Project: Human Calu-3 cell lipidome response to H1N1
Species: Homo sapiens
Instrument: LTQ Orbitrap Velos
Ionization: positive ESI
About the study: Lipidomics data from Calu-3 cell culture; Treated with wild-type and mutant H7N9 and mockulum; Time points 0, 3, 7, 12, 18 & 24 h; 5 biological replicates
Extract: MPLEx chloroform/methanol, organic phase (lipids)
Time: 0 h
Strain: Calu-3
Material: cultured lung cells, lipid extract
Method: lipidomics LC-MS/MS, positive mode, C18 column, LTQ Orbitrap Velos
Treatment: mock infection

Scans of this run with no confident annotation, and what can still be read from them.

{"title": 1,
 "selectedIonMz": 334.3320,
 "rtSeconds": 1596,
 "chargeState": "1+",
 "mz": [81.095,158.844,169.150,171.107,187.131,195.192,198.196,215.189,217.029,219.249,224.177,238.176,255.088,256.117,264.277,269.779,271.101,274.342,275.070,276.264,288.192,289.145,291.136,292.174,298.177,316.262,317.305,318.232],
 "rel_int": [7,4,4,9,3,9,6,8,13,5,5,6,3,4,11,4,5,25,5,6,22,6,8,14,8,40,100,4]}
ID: Ion formula probably C19H44NO3+.

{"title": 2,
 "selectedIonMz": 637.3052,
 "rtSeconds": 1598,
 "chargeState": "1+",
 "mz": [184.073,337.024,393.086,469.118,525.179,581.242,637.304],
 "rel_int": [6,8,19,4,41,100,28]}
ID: Tentatively CC(C)(C)c1ccc(OP2(=O)OCC3(CO2)COP(=O)(Oc2ccc(C(C)(C)C)cc2C(C)(C)C)OC3)c(C(C)(C)C)c1 (C33H50O8P2, [M+H]+). This scan alone may not settle the call.
Possible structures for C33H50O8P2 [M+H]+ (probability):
  CC(C)(C)c1ccc(OP2(=O)OCC3(CO2)COP(=O)(Oc2ccc(C(C)(C)C)cc2C(C)(C)C)OC3)c(C(C)(C)C)c1 (57%)
  none of these (43%)
Peak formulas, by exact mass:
  637.304 precursor
  581.242 C29H43O8P2+ (C4H8 lost)
  525.179 C25H35O8P2+ (C8H16 lost)
  469.118 C21H27O8P2+ (C12H24 lost)
  393.086 C15H23O8P2+
  337.024 C11H15O8P2+

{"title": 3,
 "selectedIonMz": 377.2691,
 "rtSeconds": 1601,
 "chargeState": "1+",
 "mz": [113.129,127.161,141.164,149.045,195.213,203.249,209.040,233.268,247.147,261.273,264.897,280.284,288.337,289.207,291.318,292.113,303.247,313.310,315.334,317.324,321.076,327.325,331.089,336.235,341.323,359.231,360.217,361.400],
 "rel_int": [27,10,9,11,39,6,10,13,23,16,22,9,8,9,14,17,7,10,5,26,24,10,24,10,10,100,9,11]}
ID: Ion formula probably C23H37O4+. This scan alone may not settle the call.

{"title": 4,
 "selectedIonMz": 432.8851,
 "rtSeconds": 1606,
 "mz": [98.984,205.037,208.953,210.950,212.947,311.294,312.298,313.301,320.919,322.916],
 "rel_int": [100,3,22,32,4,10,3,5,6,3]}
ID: Likely inorganic or metal-containing ion.

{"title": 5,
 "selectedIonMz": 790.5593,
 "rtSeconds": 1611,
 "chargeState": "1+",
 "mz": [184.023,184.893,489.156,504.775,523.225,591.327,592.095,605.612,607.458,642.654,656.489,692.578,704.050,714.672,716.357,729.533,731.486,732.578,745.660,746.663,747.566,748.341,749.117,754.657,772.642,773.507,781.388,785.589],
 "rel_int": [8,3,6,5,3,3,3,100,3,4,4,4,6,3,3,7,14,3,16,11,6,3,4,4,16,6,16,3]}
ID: Ion formula probably C42H81NO10P+.
Peak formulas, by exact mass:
  731.486 C39H72O10P+ (C3H9N lost)
  184.023 C7H6NO5+

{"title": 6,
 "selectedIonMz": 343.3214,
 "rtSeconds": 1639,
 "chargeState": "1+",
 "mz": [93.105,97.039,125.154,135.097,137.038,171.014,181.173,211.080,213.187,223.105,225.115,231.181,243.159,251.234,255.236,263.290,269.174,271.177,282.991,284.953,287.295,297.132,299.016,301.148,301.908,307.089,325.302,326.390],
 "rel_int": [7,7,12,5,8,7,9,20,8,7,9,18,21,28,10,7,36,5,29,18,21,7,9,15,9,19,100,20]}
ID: Ion formula probably C21H43O3+. This scan alone may not settle the call. Some main peaks are unassigned, so the spectrum may be mixed.

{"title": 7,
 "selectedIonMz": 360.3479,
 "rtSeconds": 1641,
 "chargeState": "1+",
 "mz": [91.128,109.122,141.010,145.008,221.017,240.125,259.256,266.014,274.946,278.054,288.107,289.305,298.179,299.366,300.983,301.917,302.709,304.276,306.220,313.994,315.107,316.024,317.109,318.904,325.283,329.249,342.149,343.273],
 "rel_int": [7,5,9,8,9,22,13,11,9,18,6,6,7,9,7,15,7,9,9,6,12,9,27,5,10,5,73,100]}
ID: Ion formula probably C21H46NO3+.

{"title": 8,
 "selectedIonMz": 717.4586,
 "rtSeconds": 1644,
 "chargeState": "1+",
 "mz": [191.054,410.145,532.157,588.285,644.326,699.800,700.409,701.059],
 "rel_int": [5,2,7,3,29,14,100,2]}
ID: Ion formula probably C42H61N4O6+. This scan alone may not settle the call. Some main peaks are unassigned, so the spectrum may be mixed.

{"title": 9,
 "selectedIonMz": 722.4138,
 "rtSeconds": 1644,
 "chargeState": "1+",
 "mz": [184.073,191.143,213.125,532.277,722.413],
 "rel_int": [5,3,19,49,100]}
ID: Tentatively Antioxidant TH-1790, Cc1cc(C(C)(C)C)c(O)c(C)c1Cn1c(=O)n(Cc2c(C)cc(C(C)(C)C)c(O)c2C)c(=O)n(Cc2c(C)cc(C(C)(C)C)c(O)c2C)c1=O (C42H57N3O6, [M+Na]+).
Possible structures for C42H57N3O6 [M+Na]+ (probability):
  Antioxidant TH-1790, Cc1cc(C(C)(C)C)c(O)c(C)c1Cn1c(=O)n(Cc2c(C)cc(C(C)(C)C)c(O)c2C)c(=O)n(Cc2c(C)cc(C(C)(C)C)c(O)c2C)c1=O (57%)
  CCc1cc(Cn2c(=O)n(Cc3cc(CC)c(O)c(C(C)(C)C)c3)c(=O)n(Cc3cc(CC)c(O)c(C(C)(C)C)c3)c2=O)cc(C(C)(C)C)c1O (4%)
  CC(C)c1cc(Cn2c(=O)n(Cc3cc(C(C)C)c(O)c(C(C)C)c3)c(=O)n(Cc3cc(C(C)C)c(O)c(C(C)C)c3)c2=O)cc(C(C)C)c1O (4%)
  none of these (35%)
Peak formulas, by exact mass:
  722.413 precursor
  532.277 C29H39N3NaO5+ (C13H18O lost)
  213.125 C13H18NaO+
  191.143 C13H19O+
  184.073 C10H11NNaO+

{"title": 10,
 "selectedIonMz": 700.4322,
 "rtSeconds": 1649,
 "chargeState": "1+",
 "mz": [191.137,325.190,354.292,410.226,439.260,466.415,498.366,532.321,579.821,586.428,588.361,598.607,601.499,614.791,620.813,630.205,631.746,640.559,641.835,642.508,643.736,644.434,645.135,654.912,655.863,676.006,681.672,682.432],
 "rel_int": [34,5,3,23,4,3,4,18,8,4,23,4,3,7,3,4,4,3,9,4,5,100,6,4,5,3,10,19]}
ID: Tentatively Cc1cc(C(C)(C)C)c(O)c(C)c1Cn1c(=O)n(Cc2c(C)cc(C(C)(C)C)c(O)c2C)c(=O)n(Cc2c(C)cc(O)c(C(C)(C)C)c2C)c1=O or a related isomer (C42H57N3O6, [M+H]+). Another ion of the same compound would help confirm this.
Peak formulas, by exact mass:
  644.434 C41H58NO5+ (CN2O lost)
  588.361 C39H46N3O2+ (C3H12O4 lost)
  532.321 C34H44O5+•
  439.260 C26H35N2O4+
  410.226 C29H30O2+•
  325.190 C20H25N2O2+

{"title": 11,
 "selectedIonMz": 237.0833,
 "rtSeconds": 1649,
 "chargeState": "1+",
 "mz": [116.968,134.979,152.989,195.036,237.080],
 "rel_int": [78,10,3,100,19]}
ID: Probably not a sample metabolite as such: calcium adduct ion, CaC8H21O3S+.

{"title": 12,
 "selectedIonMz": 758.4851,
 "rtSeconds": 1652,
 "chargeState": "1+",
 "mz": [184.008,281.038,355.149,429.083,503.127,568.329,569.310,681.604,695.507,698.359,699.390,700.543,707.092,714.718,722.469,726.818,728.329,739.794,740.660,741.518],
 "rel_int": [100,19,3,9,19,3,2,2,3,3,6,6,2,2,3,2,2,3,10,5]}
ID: Ion formula probably C44H64N5O6+. Another ion of the same compound would help confirm this. Some main peaks are unassigned, so the spectrum may be mixed.

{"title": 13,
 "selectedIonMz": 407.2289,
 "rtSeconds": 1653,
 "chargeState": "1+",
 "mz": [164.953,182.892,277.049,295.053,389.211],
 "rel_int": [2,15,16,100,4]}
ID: Composition C20H39O4S2+; not identified further. This scan alone may not settle the call. Some main peaks are unassigned, so the spectrum may be mixed.

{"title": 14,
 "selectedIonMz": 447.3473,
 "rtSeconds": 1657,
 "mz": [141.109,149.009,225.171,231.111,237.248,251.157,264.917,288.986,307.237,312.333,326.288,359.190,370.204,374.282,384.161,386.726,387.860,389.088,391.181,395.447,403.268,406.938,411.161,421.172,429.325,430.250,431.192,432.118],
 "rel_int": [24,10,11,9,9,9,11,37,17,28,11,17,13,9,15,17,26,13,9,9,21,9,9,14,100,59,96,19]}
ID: Ion formula probably C28H47O4+. This scan alone may not settle the call.

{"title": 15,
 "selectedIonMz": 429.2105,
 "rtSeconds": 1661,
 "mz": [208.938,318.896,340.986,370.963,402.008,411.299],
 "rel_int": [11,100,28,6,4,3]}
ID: Composition C20H38NaO4S2+; not identified further. Another ion of the same compound would help confirm this. Some main peaks are unassigned, so the spectrum may be mixed.
